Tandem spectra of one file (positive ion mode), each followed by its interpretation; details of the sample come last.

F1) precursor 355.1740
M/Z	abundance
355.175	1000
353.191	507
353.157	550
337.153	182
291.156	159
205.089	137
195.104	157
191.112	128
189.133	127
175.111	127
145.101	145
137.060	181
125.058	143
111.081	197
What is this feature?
Tentative composition C16H28NaO7+. A better scan would help confirm this. Elutes at 178 s.

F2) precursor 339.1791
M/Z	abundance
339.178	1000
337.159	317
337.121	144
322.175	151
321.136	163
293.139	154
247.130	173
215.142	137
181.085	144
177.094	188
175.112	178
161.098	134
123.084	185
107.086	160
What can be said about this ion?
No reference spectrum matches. No confident formula. Mass differences fit C2H6O to 293.139. Small ions: 107.086 C8H11+. Elutes at 181 s.

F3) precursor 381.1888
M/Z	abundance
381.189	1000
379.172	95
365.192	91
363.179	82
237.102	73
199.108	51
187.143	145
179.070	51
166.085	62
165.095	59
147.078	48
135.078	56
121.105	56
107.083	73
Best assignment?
Tentative composition C18H30NaO7+. Another ion of the same compound would help confirm this. Elutes at 182 s.

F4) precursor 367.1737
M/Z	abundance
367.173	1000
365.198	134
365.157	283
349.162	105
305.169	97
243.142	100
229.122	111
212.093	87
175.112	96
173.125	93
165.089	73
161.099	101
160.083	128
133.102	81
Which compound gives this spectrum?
Tentative composition C19H27O7+. A better scan would help confirm this. Elutes at 183 s.

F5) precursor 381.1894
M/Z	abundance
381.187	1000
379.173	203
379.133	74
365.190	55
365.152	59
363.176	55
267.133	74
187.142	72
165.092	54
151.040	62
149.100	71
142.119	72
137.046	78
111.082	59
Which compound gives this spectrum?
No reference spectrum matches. No confident formula. Elutes at 184 s.

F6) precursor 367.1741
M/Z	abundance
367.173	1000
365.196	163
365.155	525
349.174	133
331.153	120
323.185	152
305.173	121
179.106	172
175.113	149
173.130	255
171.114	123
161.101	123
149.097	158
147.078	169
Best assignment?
Tentative composition C19H27O7+. Elutes at 184 s.

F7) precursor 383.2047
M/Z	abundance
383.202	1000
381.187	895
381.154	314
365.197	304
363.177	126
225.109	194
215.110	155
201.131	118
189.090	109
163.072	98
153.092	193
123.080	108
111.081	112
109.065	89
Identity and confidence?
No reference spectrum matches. No confident formula. Small ions: 109.065 C7H9O+. Elutes at 185 s.

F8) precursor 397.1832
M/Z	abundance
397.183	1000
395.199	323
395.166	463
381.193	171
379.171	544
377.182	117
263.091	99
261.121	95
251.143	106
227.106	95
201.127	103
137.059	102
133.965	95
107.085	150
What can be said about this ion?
Tentative composition C20H29O8+. A better scan would help confirm this. Elutes at 187 s.

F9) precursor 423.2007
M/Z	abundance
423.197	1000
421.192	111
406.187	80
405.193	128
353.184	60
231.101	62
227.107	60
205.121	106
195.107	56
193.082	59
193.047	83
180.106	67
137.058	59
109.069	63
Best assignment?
Tentative composition C20H32NaO8+. A better scan would help confirm this. Elutes at 187 s.

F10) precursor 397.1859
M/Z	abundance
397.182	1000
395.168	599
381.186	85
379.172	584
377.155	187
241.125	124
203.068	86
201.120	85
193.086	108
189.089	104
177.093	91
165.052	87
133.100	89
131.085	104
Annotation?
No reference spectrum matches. No confident formula. Small ions: 131.085 C10H11+. Elutes at 188 s.

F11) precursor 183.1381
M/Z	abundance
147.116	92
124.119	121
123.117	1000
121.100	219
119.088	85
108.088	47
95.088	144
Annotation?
Ion C11H19O2+, likely [M+H]+ of C11H18O2; structure open. A better scan would help confirm this. Confidence 0.76. Elutes at 189 s.

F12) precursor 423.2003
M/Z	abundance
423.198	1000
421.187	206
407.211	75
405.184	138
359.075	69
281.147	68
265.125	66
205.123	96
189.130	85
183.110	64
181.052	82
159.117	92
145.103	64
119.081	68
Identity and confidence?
Tentative composition C20H32NaO8+. A better scan would help confirm this. Elutes at 191 s.

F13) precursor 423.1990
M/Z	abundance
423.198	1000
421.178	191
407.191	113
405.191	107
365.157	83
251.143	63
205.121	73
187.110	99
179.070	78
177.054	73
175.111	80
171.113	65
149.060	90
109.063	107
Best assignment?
Tentative composition C20H32NaO8+. A better scan would help confirm this. Confidence 0.87. Elutes at 192 s.

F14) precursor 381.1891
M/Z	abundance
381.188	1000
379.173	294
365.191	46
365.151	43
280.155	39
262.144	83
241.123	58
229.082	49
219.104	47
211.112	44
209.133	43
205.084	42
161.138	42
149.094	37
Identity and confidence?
Tentative composition C20H29O7+. A better scan would help confirm this. Elutes at 195 s.

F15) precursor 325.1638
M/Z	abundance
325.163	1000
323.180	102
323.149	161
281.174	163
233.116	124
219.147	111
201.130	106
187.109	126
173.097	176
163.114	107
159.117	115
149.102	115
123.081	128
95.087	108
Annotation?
Peaks explained: 281.174 C16H25O4+, 233.116 C14H17O3+, 173.097 C12H13O+, 159.117 C12H15+, 123.081 C8H11O+. Ion C17H25O6+, likely [M+H]+ of C17H24O6; structure open. Elutes at 198 s.

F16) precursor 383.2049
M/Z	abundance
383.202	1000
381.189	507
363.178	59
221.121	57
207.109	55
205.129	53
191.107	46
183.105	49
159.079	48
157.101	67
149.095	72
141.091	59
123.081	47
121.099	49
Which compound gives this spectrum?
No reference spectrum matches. No confident formula. Small ions: 157.101 C12H13+, 123.081 C8H11O+. Elutes at 201 s.

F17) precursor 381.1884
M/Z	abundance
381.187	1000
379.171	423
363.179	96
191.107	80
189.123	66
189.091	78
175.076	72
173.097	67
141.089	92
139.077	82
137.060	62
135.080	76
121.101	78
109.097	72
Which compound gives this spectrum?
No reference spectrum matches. No confident formula. Mass differences fit H2O to 363.179. Small ions: 137.060 C8H9O2+, 121.101 C9H13+. Elutes at 204 s.

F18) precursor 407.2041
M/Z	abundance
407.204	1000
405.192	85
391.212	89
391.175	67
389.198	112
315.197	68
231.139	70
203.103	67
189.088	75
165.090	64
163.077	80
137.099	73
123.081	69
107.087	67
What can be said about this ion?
Tentative composition C20H32NaO7+. A better scan would help confirm this. Elutes at 205 s.

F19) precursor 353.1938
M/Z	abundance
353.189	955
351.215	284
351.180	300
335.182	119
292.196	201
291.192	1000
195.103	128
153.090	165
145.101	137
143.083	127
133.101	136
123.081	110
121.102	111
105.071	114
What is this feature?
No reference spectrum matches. No confident formula. Mass differences fit H2O to 335.182. Small ions: 145.101 C11H13+, 133.101 C10H13+, 121.102 C9H13+. Elutes at 205 s.

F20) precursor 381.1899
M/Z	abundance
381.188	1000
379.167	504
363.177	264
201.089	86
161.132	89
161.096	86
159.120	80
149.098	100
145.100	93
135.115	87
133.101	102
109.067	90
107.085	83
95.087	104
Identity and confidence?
Fragment formulas: 161.132 C12H17+, 133.101 C10H13+. Tentative composition C20H29O7+. Elutes at 206 s.

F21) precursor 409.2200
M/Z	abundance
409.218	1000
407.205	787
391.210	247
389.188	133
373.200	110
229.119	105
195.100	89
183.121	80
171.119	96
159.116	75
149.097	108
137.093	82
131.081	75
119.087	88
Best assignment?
Tentative composition C20H34NaO7+. A better scan would help confirm this. Elutes at 206 s.

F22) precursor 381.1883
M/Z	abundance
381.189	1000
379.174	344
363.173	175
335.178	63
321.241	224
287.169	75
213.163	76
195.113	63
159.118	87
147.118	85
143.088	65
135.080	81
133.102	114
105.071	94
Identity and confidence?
Tentative composition C20H29O7+. A better scan would help confirm this. Elutes at 207 s.

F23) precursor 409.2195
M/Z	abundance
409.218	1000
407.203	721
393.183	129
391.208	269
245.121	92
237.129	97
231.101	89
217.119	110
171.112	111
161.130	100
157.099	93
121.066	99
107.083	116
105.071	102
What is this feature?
Assigned ions: 391.208 C20H32NaO6+, 217.119 C12H18NaO2+. Tentative composition C20H34NaO7+. Elutes at 209 s.

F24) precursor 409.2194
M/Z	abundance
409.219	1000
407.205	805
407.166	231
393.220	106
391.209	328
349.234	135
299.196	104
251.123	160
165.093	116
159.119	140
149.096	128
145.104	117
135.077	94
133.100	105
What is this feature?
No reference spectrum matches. No confident formula. Mass differences fit H2O to 391.209. Small ions: 149.096 C10H13O+, 133.100 C10H13+. Elutes at 210 s.

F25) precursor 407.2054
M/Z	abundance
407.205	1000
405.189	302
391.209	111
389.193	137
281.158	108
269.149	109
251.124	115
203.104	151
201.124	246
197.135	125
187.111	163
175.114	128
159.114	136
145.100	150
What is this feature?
Tentative composition C22H31O7+. Elutes at 211 s.

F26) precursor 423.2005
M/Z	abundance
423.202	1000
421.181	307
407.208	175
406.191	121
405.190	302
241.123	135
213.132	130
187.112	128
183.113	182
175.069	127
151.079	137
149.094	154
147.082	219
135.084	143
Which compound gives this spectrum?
Composition C22H31O8+; not identified further. A better scan would help confirm this. Elutes at 213 s.

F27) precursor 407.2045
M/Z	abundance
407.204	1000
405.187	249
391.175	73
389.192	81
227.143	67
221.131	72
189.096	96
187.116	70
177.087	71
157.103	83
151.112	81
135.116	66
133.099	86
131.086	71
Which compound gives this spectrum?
Tentative composition C20H32NaO7+. A better scan would help confirm this. Confidence 0.86. Elutes at 214 s.

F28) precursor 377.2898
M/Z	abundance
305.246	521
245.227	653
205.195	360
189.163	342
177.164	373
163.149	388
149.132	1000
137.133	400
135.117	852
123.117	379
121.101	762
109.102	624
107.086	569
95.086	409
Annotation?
Tentative composition C20H41O6+. Another ion of the same compound would help confirm this. Confidence 0.67. Elutes at 216 s.

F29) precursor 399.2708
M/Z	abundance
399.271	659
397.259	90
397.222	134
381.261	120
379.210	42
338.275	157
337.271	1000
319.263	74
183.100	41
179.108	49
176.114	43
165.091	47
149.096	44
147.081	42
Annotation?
Fragment formulas: 381.261 C20H38NaO5+, 337.271 C19H38NaO3+, 165.091 C10H13O2+, 149.096 C10H13O+. Ion C20H40NaO6+, likely [M+Na]+ of C20H40O6; structure open. Confidence 0.84. Elutes at 216 s.

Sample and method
Organism: Atta texana
MS platform: maXis
Study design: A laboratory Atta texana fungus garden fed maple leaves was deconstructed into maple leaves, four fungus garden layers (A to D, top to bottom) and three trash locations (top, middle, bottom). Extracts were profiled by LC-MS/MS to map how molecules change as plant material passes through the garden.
Extract: dichloromethane-methanol (2:1)
Method: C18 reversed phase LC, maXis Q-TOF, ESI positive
Setting: fungus garden layer B
Material: fungus garden
Project: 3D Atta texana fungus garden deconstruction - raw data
